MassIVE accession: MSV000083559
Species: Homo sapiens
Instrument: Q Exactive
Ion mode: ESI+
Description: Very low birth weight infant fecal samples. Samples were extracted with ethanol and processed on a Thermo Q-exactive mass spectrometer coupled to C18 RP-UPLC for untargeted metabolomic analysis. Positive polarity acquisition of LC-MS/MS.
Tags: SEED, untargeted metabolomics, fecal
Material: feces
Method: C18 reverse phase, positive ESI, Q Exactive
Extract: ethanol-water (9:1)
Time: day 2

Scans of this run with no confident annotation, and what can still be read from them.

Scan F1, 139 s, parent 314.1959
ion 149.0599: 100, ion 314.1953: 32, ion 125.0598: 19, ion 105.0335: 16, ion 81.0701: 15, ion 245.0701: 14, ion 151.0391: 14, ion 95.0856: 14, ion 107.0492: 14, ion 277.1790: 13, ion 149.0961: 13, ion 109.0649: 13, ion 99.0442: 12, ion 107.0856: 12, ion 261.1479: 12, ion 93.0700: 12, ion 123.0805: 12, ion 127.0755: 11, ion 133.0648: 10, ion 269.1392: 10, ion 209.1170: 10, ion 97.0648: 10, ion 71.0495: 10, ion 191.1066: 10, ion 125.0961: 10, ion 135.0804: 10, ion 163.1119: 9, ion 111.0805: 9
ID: Best ion formula, uncertain: C16H28NO5+.
Peak assignments: 71.0495 C4H7O+ | 81.0701 C6H9+ | 93.0700 C7H9+ | 95.0856 C7H11+ | 97.0648 C6H9O+ | 99.0442 C5H7O2+ | 105.0335 C7H5O+ | 107.0492 C7H7O+ | 107.0856 C8H11+ | 109.0649 C7H9O+ | 111.0805 C7H11O+ | 123.0805 C8H11O+ | 125.0598 C7H9O2+ | 125.0961 C8H13O+ | 127.0755 C7H11O2+ | 133.0648 C9H9O+ | 135.0804 C9H11O+ | 149.0599 C9H9O2+ | 149.0961 C10H13O+ | 151.0391 C8H7O3+ | 163.1119 C11H15O+ | 209.1170 C12H17O3+ | 261.1479 C16H21O3+ (2 H2O + NH3 lost) | 269.1392 C14H21O5+ (C2H7N lost) | 314.1953 precursor

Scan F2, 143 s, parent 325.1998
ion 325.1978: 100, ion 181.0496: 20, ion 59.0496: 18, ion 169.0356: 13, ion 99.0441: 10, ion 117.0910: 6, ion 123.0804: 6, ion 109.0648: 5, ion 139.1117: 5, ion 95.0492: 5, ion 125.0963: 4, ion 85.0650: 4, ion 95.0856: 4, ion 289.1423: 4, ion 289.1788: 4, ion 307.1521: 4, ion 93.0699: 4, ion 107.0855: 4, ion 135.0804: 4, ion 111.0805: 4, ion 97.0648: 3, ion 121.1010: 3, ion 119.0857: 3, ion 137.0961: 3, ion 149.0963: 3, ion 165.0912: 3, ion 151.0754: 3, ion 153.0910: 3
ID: Losses from the precursor: 2 H2O to 289.1788. By mass alone: 119.0857 C9H11+, 107.0855 C8H11+, 95.0856 C7H11+, 93.0699 C7H9+, 59.0496 C3H7O+.

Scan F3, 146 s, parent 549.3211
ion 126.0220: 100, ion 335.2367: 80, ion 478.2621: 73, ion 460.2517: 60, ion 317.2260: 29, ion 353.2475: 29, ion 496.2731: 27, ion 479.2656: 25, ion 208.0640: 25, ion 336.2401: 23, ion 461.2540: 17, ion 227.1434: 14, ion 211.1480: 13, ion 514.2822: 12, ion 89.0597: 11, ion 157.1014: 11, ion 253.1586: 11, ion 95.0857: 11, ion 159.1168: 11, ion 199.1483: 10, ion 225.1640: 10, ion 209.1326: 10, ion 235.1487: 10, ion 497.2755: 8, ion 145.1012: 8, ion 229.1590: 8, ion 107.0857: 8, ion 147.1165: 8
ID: Likely formula C26H45NO8S ([M+NH4]+, ion C26H49N2O8S+). Likely class: Steroids and steroid derivatives. A better scan would help confirm this.
Peak assignments: 89.0597 C4H9O2+ | 95.0857 C7H11+ | 107.0857 C8H11+ | 126.0220 C2H8NO3S+ | 145.1012 C11H13+ | 147.1165 C11H15+ | 157.1014 C12H13+ | 159.1168 C12H15+ | 199.1483 C15H19+ | 208.0640 C7H14NO4S+ | 211.1480 C16H19+ | 225.1640 C17H21+ | 227.1434 C16H19O+ | 229.1590 C16H21O+ | 317.2260 C16H33N2O2S+ | 460.2517 C26H38NO4S+ (H11NO4 lost) | 478.2621 C26H40NO5S+ (H9NO3 lost) | 496.2731 C26H42NO6S+ (2 H2O + NH3 lost) | 514.2822 C26H44NO7S+ (H2O + NH3 lost)

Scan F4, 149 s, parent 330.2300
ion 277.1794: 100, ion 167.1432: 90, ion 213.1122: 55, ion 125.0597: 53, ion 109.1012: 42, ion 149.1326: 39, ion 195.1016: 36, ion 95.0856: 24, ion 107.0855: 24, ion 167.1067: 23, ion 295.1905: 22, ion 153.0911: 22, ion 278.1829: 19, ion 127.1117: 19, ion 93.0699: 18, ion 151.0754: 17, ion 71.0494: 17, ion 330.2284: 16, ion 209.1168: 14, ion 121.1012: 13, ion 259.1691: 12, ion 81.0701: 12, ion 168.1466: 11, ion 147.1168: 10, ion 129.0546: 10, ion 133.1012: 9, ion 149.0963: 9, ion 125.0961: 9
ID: Likely formula C17H28O5 ([M+NH4]+, ion C17H32NO5+).
Peak assignments: 71.0494 C4H7O+ | 81.0701 C6H9+ | 93.0699 C7H9+ | 95.0856 C7H11+ | 107.0855 C8H11+ | 109.1012 C8H13+ | 125.0597 C7H9O2+ | 125.0961 C8H13O+ | 127.1117 C8H15O+ | 129.0546 C6H9O3+ | 133.1012 C10H13+ | 147.1168 C11H15+ | 149.0963 C10H13O+ | 149.1326 C11H17+ | 151.0754 C9H11O2+ | 153.0911 C9H13O2+ | 167.1067 C10H15O2+ | 167.1432 C11H19O+ | 213.1122 C11H17O4+ | 259.1691 C17H23O2+ (H9NO3 lost) | 277.1794 C17H25O3+ (2 H2O + NH3 lost) | 295.1905 C17H27O4+ (H2O + NH3 lost) | 330.2284 precursor

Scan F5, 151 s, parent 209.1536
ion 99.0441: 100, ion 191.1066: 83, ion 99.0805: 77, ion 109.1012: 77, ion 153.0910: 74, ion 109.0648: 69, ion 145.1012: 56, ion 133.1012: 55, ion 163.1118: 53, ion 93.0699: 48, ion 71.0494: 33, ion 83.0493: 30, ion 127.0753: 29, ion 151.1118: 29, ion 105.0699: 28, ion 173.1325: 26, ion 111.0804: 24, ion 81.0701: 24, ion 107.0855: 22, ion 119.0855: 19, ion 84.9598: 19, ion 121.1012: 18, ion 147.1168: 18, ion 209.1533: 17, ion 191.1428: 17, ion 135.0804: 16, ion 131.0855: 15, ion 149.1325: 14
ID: Likely formula C13H20O2 ([M+H]+, ion C13H21O2+).
Peak assignments: 71.0494 C4H7O+ | 81.0701 C6H9+ | 83.0493 C5H7O+ | 93.0699 C7H9+ | 99.0441 C5H7O2+ | 99.0805 C6H11O+ | 105.0699 C8H9+ | 107.0855 C8H11+ | 109.0648 C7H9O+ | 109.1012 C8H13+ | 111.0804 C7H11O+ (C6H10O lost) | 119.0855 C9H11+ (C4H10O2 lost) | 127.0753 C7H11O2+ (C6H10 lost) | 131.0855 C10H11+ (C3H10O2 lost) | 133.1012 C10H13+ (C3H8O2 lost) | 135.0804 C9H11O+ (C4H10O lost) | 145.1012 C11H13+ (C2H8O2 lost) | 147.1168 C11H15+ (C2H6O2 lost) | 149.1325 C11H17+ (C2H4O2 lost) | 151.1118 C10H15O+ (C3H6O lost) | 153.0910 C9H13O2+ (C4H8 lost) | 163.1118 C11H15O+ (C2H6O lost) | 173.1325 C13H17+ (2 H2O lost) | 191.1428 C13H19O+ (H2O lost) | 209.1533 precursor

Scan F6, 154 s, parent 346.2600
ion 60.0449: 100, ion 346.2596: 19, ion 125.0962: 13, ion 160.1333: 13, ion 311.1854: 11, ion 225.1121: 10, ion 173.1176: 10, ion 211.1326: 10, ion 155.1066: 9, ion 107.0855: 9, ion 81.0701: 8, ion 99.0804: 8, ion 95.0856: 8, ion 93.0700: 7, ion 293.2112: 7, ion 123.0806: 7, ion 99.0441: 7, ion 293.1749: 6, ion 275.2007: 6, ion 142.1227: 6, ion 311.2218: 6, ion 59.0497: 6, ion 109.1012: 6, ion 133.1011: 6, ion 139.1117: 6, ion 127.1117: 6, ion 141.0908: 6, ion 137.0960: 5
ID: Best ion formula, uncertain: C18H36NO5+. A better scan would help confirm this.
Peak assignments: 59.0497 C3H7O+ | 81.0701 C6H9+ | 93.0700 C7H9+ | 95.0856 C7H11+ | 99.0441 C5H7O2+ | 99.0804 C6H11O+ | 107.0855 C8H11+ | 109.1012 C8H13+ | 123.0806 C8H11O+ | 125.0962 C8H13O+ | 127.1117 C8H15O+ | 133.1011 C10H13+ | 137.0960 C9H13O+ | 139.1117 C9H15O+ | 141.0908 C8H13O2+ | 155.1066 C9H15O2+ | 160.1333 C8H18NO2+ | 173.1176 C9H17O3+ | 275.2007 C18H27O2+ (H9NO3 lost) | 293.2112 C18H29O3+ (2 H2O + NH3 lost) | 311.2218 C18H31O4+ (H2O + NH3 lost) | 346.2596 precursor

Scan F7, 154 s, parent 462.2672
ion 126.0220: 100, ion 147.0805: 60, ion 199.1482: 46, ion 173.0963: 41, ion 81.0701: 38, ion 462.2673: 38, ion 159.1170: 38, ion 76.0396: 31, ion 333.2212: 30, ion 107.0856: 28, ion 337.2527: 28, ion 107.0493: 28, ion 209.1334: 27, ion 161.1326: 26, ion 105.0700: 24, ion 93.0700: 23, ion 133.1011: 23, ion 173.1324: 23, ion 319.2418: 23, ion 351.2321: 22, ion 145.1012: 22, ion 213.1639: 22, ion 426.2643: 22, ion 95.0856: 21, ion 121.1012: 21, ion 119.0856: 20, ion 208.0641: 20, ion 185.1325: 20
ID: Best ion formula, uncertain: C26H40NO4S+. Possibly formed in the source.
Peak assignments: 76.0396 C2H6NO2+ | 81.0701 C6H9+ | 93.0700 C7H9+ | 95.0856 C7H11+ | 105.0700 C8H9+ | 107.0493 C7H7O+ | 107.0856 C8H11+ | 119.0856 C9H11+ | 126.0220 C2H8NO3S+ | 133.1011 C10H13+ | 145.1012 C11H13+ | 147.0805 C10H11O+ | 159.1170 C12H15+ | 161.1326 C12H17+ | 173.0963 C12H13O+ | 173.1324 C13H17+ | 185.1325 C14H17+ | 199.1482 C15H19+ | 208.0641 C7H14NO4S+ | 209.1334 C16H17+ | 213.1639 C16H21+ | 319.2418 C24H31+ | 333.2212 C24H29O+ | 337.2527 C24H33O+ | 351.2321 C24H31O2+ | 426.2643 C26H36NO4+ (H4S lost) | 462.2673 precursor

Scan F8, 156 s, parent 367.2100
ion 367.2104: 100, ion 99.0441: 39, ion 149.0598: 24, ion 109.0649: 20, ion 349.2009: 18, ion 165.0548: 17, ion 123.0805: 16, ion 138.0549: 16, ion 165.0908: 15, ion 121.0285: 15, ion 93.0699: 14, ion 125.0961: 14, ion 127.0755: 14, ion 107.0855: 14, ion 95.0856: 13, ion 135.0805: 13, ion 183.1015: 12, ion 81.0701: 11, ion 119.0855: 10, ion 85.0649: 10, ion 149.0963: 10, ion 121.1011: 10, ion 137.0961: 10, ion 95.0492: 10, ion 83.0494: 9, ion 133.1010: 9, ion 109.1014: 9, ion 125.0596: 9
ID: Likely formula C20H30O6 ([M+H]+, ion C20H31O6+). A better scan would help confirm this.
Peak assignments: 81.0701 C6H9+ | 83.0494 C5H7O+ | 85.0649 C5H9O+ | 93.0699 C7H9+ | 95.0492 C6H7O+ | 95.0856 C7H11+ | 99.0441 C5H7O2+ | 107.0855 C8H11+ | 109.0649 C7H9O+ | 109.1014 C8H13+ | 119.0855 C9H11+ | 121.0285 C7H5O2+ | 123.0805 C8H11O+ | 125.0596 C7H9O2+ | 125.0961 C8H13O+ | 127.0755 C7H11O2+ | 133.1010 C10H13+ | 135.0805 C9H11O+ | 137.0961 C9H13O+ | 149.0598 C9H9O2+ | 149.0963 C10H13O+ | 165.0548 C9H9O3+ | 165.0908 C10H13O2+ | 183.1015 C10H15O3+ | 349.2009 C20H29O5+ (H2O lost) | 367.2104 precursor
